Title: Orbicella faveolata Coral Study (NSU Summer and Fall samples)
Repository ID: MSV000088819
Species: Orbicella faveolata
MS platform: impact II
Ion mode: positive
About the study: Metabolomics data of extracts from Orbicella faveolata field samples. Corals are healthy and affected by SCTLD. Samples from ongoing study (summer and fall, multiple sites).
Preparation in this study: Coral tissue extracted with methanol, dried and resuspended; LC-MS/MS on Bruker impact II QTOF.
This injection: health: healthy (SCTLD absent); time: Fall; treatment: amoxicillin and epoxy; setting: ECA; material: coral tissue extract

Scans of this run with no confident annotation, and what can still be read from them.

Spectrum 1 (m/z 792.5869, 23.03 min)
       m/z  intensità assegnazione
    86.096         44  C5H12N+
   184.074        999
   792.589        146 C46H83NO7P+ (precursor)
Annotation: Probably PC O-38:6, C46H82NO7P, as [M+H]+. (p = 0.80)

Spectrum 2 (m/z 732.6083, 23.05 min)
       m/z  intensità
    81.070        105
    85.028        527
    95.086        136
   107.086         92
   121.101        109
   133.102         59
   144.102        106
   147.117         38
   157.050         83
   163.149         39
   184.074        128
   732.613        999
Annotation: Low-mass fragments fit 147.117 C11H15+, 121.101 C9H13+, 107.086 C8H11+, 95.086 C7H11+, 85.028 C4H5O2+, 81.070 C6H9+. Formula: undetermined. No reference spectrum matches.

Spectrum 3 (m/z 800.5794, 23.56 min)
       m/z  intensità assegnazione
   104.107        115 C5H14NO+
   184.073        999
   800.589        189
Annotation: Probably PC 36:3;O, C44H82NO9P, as [M+H]+. This scan alone may not settle the call. (p = 0.74)

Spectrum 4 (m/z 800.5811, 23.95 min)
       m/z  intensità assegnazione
    86.096         38
   104.106        118 C5H14NO+
   132.101         41 C6H14NO2+
   184.073        999
   800.589        217
Annotation: Tentatively the lipid PC 36:3;O (C44H82NO9P, [M+H]+). (p = 0.64)
